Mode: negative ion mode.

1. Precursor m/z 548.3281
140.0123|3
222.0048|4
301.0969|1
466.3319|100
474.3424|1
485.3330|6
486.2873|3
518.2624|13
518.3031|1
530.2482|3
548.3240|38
Tentative formulas, best first: C27H50NO8S- (score 0.11, explains 76%). Observed at 3.2 min. Collision energy 30.

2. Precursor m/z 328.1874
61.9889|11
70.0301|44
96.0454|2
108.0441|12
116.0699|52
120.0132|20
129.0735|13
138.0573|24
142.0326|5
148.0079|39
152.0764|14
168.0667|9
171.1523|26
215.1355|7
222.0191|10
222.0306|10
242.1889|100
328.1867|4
Ion formula probably C15H26N3O5-. Observed at 3.2 min. Collision energy 30.

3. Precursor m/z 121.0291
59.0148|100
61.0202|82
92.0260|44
Ion formula probably C7H5O2-. Observed at 3.3 min. Collision energy 30.

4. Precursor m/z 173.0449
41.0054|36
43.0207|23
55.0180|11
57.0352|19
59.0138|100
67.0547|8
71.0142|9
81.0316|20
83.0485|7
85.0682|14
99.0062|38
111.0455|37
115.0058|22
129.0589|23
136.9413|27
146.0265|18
Composition C7H9O5-; not identified further. Much of the strong signal is not assigned to this ion. The spectrum may be mixed. Observed at 3.4 min. Collision energy 30.

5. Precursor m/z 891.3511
217.0022|7
513.1274|12
711.2884|100 C34H47O16-
771.2990|41
771.3334|10 C33H55O20-
771.3566|10
873.5325|10
Ion formula probably C40H59O22-. Another ion of the same compound would help confirm this. Estimated probability 0.67. Observed at 3.5 min. Collision energy 30.

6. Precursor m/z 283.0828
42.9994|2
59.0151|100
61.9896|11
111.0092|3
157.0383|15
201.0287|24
Ion formula probably C13H15O7-. Another ion of the same compound would help confirm this. The spectrum may be mixed. Observed at 3.6 min. Collision energy 30.

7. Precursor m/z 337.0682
57.0335|2
59.0136|5 C2H3O2-
75.0085|37 C2H3O3-
99.0085|14 C4H3O3-
109.0661|2
113.9976|19
121.0699|7
122.0395|11
135.0855|5
139.0742|8
141.0950|3
149.0949|11
156.0067|51 C6H4O5-•
169.0912|3
174.0182|38 C6H6O6-•
177.0936|53
183.0700|12
185.0729|12 C10H14ClO-
201.0740|30
241.0699|100 C11H13O6-
258.9638|18
Ion formula probably C13H18ClO8-. Another ion of the same compound would help confirm this. Estimated probability 0.62. Observed at 3.6 min. Collision energy 30.

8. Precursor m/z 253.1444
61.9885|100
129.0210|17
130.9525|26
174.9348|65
Ion formula probably C14H21O4-. Much of the strong signal is not assigned to this ion. The spectrum may be mixed. Observed at 3.6 min. Collision energy 30.

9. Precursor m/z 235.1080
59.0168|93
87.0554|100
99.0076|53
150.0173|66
Likely formula C12H16N2O3 ([M-H]-, ion C12H15N2O3-). Much of the strong signal is not assigned to this ion. Observed at 3.7 min. Collision energy 30.

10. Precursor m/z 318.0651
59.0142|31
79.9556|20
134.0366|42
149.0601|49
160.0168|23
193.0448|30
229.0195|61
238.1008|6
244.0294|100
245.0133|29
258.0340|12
By mass alone: 59.0142 C2H3O2-. Observed at 3.7 min. Collision energy 30.

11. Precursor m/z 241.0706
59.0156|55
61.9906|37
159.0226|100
Ion formula probably C11H13O6-. Another ion of the same compound would help confirm this. Much of the strong signal is not assigned to this ion. The spectrum may be mixed. Observed at 3.7 min. Collision energy 30.

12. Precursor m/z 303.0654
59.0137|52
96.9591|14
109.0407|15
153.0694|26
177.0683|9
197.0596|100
Tentative formulas, best first: C11H15N2O6S- (score 0.64, explains 91%). Assuming C11H15N2O6S-: fragment formulas: 109.0407 C5H5N2O-, 96.9591 HO4S-, 59.0137 C2H3O2-. Observed at 3.8 min. Collision energy 30.

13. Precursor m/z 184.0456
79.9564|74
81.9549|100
Ion formula probably C5H12NO4S-. The selected precursor is its M+2 isotope peak. Observed at 3.8 min. Collision energy 30.

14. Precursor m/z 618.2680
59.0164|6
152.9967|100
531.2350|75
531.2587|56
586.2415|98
Precursor loses CH4O to 586.2415. Tentative formulas, best first: C28H45NO12P- (score 0.39, explains 94%). Observed at 4.0 min. Collision energy 30.

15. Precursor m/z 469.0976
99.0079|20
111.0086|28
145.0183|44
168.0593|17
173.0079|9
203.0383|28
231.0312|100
By mass alone: 111.0086 C5H3O3-. Tentative formulas, best first: C19H22N2O10P- (score 0.14, explains 100%). Observed at 4.1 min. Collision energy 30.

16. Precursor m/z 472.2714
130.0915|43
216.9989|28
428.2353|79 C27H30N3O2-
442.2641|100 C27H32N5O-
Ion formula probably C28H34N5O2-. Estimated probability 0.51. Observed at 4.2 min. Collision energy 30.

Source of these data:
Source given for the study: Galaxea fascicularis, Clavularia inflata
Mass spectrometer: ABI Sciex 6600 TripleTOF
Study design: Two symbiotic corals, the stony coral Galaxea fascicularis and the soft coral Clavularia inflata, were exposed to acute heat stress (33 °C for 72 h) or kept at 27 °C. Whole holobiont metabolomes were compared to identify lineage-specific thermal responses.
Material: whole coral holobiont
Treatment: heat stress (33 °C)
Time: 72 h
Method: HILIC, negative mode
Data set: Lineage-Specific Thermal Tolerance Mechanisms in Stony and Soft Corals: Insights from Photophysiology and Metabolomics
